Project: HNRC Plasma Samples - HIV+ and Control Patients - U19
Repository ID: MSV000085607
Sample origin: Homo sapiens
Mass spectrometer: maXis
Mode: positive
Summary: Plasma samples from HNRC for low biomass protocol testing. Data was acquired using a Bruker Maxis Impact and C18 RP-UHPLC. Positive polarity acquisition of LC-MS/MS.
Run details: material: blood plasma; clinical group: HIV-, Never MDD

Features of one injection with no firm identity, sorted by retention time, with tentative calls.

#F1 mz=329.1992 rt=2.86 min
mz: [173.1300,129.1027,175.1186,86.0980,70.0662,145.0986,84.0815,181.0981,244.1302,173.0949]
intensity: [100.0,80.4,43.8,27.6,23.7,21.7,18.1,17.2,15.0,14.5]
Fragments with one fitting formula: 84.0815 C5H10N+, 70.0662 C4H8N+. Possible markers: 84.0815 (lysine or pipecolate immonium), 70.0662 (proline immonium).

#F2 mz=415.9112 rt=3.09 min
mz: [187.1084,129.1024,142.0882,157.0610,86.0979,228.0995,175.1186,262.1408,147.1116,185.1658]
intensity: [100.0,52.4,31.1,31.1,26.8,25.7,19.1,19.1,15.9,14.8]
Fragments with one fitting formula: 157.0610 C6H9N2O3+.

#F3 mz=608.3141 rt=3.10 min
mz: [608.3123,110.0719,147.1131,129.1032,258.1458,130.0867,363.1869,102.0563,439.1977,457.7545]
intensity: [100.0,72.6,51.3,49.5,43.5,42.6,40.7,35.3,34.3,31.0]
Fragments with one fitting formula: 147.1131 C6H15N2O2+, 129.1032 C6H13N2O+, 102.0563 C4H8NO2+.

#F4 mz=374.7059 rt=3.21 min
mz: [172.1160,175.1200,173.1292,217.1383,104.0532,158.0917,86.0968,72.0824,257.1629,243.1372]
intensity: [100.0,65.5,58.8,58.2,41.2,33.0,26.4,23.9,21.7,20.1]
Fragments with one fitting formula: 86.0968 C5H12N+. Possible markers: 86.0968 (leucine or isoleucine immonium).

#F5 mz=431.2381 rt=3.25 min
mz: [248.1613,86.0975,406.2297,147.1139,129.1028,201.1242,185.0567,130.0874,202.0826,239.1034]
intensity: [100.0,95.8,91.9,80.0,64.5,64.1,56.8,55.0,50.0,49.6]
Fragments with one fitting formula: 130.0874 C6H12NO2+, 86.0975 C5H12N+.

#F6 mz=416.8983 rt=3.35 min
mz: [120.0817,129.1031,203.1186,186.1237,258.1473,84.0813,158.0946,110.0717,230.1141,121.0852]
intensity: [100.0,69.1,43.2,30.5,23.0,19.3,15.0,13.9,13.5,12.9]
Fragments with one fitting formula: 120.0817 C8H10N+, 84.0813 C5H10N+. Possible markers: 120.0817 (phenylalanine immonium), 84.0813 (lysine or pipecolate immonium).

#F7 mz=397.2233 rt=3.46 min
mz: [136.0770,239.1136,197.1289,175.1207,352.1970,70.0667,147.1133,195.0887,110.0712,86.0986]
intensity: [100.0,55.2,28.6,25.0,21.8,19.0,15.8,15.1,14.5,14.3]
Fragments with one fitting formula: 147.1133 C6H15N2O2+, 136.0770 C8H10NO+, 110.0712 C5H8N3+. Possible markers: 136.0770 (tyrosine immonium).

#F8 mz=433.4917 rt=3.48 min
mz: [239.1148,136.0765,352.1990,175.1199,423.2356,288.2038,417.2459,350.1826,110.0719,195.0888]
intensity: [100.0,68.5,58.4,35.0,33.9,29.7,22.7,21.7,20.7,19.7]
Unassigned.

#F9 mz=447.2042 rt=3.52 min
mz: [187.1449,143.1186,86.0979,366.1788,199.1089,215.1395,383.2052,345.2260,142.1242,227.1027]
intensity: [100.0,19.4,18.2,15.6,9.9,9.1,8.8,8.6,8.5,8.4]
Fragments with one fitting formula: 142.1242 C8H16NO+, 86.0979 C5H12N+. Possible markers: 86.0979 (leucine or isoleucine immonium).

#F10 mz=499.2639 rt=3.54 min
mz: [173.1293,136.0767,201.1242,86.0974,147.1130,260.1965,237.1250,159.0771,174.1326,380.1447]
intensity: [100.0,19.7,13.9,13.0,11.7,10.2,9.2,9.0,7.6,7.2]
Tentative composition C20H35N8O7+. The call may need more than this one scan. Confidence 0.52.
Peak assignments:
86.0974 = C5H12N+
136.0767 = C8H10NO+
147.1130 = C6H15N2O2+
159.0771 = C6H11N2O3+
173.1293 = C8H17N2O2+
201.1242 = C9H17N2O3+
237.1250 = C12H17N2O3+

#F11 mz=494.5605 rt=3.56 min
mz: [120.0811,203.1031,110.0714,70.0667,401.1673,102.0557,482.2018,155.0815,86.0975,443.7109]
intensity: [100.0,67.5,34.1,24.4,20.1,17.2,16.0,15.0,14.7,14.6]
Fragments with one fitting formula: 120.0811 C8H10N+, 110.0714 C5H8N3+, 102.0557 C4H8NO2+, 86.0975 C5H12N+. Possible markers: 120.0811 (phenylalanine immonium), 110.0714 (histidine immonium).

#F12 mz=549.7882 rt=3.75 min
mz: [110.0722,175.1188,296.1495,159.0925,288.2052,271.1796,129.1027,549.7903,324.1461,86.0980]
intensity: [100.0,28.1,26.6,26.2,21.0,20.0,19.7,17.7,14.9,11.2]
Fragments with one fitting formula: 159.0925 C10H11N2+. Possible markers: 159.0925 (tryptophan immonium).

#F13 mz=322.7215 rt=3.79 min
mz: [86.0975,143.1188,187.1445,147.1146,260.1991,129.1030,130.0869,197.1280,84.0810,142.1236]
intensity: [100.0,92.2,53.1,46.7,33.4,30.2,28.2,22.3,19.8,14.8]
Fragments with one fitting formula: 86.0975 C5H12N+, 84.0810 C5H10N+. Possible markers: 86.0975 (leucine or isoleucine immonium), 84.0810 (lysine or pipecolate immonium).

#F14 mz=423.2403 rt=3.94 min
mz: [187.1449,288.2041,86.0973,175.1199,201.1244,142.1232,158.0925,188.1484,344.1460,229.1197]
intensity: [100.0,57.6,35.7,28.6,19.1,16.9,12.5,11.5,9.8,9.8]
Fragments with one fitting formula: 158.0925 C6H12N3O2+, 86.0973 C5H12N+. Possible markers: 86.0973 (leucine or isoleucine immonium).

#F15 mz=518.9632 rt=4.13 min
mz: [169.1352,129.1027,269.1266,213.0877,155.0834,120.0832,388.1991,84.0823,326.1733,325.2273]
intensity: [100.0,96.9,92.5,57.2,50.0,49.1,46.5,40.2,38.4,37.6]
Fragments with one fitting formula: 169.1352 C9H17N2O+.

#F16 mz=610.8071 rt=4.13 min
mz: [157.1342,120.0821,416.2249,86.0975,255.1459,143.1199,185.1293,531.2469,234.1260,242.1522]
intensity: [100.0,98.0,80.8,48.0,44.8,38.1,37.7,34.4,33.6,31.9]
Fragments with one fitting formula: 120.0821 C8H10N+, 86.0975 C5H12N+. Possible markers: 120.0821 (phenylalanine immonium), 86.0975 (leucine or isoleucine immonium).

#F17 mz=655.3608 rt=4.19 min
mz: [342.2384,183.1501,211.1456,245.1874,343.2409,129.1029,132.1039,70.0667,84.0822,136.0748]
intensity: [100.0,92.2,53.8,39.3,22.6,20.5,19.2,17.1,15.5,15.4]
Fragments with one fitting formula: 84.0822 C5H10N+. Possible markers: 84.0822 (lysine or pipecolate immonium).

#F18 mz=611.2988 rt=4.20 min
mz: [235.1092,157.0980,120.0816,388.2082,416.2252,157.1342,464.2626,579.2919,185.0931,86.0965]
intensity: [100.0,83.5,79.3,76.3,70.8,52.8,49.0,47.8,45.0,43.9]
Fragments with one fitting formula: 120.0816 C8H10N+, 86.0965 C5H12N+. Possible markers: 120.0816 (phenylalanine immonium), 86.0965 (leucine or isoleucine immonium).

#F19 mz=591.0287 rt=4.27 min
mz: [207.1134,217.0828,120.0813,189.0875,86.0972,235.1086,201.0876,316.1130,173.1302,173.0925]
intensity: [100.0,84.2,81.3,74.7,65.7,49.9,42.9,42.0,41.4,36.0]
Fragments with one fitting formula: 173.0925 C7H13N2O3+, 120.0813 C8H10N+, 86.0972 C5H12N+. Possible markers: 120.0813 (phenylalanine immonium), 86.0972 (leucine or isoleucine immonium).

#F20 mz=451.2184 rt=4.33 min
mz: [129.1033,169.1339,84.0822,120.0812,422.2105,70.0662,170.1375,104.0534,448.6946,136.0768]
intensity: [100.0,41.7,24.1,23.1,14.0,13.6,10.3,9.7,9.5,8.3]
Fragments with one fitting formula: 136.0768 C8H10NO+, 129.1033 C6H13N2O+, 120.0812 C8H10N+, 84.0822 C5H10N+, 70.0662 C4H8N+. Possible markers: 120.0812 (phenylalanine immonium), 84.0822 (lysine or pipecolate immonium).

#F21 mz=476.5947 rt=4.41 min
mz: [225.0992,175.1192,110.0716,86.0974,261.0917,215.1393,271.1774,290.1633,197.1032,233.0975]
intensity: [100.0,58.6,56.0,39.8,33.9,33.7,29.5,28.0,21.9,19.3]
Fragments with one fitting formula: 86.0974 C5H12N+. Possible markers: 86.0974 (leucine or isoleucine immonium).

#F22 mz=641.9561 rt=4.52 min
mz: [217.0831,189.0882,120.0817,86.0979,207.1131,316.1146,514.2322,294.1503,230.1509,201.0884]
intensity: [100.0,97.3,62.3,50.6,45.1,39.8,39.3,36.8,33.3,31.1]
Fragments with one fitting formula: 120.0817 C8H10N+, 86.0979 C5H12N+. Possible markers: 120.0817 (phenylalanine immonium), 86.0979 (leucine or isoleucine immonium).

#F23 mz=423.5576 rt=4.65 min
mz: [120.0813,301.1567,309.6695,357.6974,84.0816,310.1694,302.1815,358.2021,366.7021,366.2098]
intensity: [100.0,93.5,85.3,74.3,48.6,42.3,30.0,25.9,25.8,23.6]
Fragments with one fitting formula: 120.0813 C8H10N+, 84.0816 C5H10N+. Possible markers: 120.0813 (phenylalanine immonium), 84.0816 (lysine or pipecolate immonium).

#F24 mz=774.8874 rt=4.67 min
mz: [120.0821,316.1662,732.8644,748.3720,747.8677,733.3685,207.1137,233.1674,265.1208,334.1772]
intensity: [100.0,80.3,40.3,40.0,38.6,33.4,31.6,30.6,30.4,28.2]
Fragments with one fitting formula: 120.0821 C8H10N+. Possible markers: 120.0821 (phenylalanine immonium).

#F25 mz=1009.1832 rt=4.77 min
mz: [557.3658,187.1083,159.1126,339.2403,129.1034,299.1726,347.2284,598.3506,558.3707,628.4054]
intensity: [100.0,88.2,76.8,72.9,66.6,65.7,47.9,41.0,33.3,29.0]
Fragments with one fitting formula: 129.1034 C6H13N2O+.

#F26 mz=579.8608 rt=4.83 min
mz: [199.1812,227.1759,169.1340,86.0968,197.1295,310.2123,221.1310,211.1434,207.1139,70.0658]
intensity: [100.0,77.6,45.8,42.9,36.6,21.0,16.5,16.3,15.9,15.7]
Fragments with one fitting formula: 86.0968 C5H12N+, 70.0658 C4H8N+. Possible markers: 86.0968 (leucine or isoleucine immonium), 70.0658 (proline immonium).

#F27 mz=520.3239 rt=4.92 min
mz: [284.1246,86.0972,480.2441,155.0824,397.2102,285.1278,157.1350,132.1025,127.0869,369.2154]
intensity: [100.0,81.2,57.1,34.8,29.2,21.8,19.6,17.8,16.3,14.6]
Fragments with one fitting formula: 157.1350 C8H17N2O+, 86.0972 C5H12N+. Possible markers: 86.0972 (leucine or isoleucine immonium).

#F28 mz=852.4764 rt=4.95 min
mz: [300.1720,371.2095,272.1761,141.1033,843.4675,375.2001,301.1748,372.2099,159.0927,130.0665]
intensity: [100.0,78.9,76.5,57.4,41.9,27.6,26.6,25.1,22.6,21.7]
Fragments with one fitting formula: 141.1033 C7H13N2O+, 130.0665 C9H8N+. Possible markers: 130.0665 (indole methylene).

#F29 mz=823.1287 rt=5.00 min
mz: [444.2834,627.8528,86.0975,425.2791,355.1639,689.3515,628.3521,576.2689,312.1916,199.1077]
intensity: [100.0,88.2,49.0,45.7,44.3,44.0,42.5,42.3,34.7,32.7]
Fragments with one fitting formula: 86.0975 C5H12N+. Possible markers: 86.0975 (leucine or isoleucine immonium).

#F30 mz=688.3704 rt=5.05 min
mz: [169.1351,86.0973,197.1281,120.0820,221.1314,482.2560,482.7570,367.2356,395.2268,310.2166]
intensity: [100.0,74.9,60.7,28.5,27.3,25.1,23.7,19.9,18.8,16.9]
Fragments with one fitting formula: 169.1351 C9H17N2O+, 120.0820 C8H10N+, 86.0973 C5H12N+. Possible markers: 120.0820 (phenylalanine immonium), 86.0973 (leucine or isoleucine immonium).

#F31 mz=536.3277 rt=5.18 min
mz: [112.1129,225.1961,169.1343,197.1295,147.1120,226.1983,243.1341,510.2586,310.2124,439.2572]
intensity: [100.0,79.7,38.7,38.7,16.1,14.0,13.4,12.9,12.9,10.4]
Fragments with one fitting formula: 112.1129 C7H14N+.

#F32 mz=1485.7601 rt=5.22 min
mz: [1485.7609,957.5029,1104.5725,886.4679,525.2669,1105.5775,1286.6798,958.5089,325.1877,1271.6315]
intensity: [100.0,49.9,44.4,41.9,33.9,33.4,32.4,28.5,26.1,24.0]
Unassigned.

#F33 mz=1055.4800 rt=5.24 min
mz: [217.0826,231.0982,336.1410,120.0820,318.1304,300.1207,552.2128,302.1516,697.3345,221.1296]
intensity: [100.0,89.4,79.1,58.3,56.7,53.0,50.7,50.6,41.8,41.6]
Fragments with one fitting formula: 120.0820 C8H10N+. Possible markers: 120.0820 (phenylalanine immonium).

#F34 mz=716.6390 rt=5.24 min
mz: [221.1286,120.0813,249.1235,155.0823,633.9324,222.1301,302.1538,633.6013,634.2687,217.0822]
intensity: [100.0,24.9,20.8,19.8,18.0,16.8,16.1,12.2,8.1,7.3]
Fragments with one fitting formula: 120.0813 C8H10N+. Possible markers: 120.0813 (phenylalanine immonium).
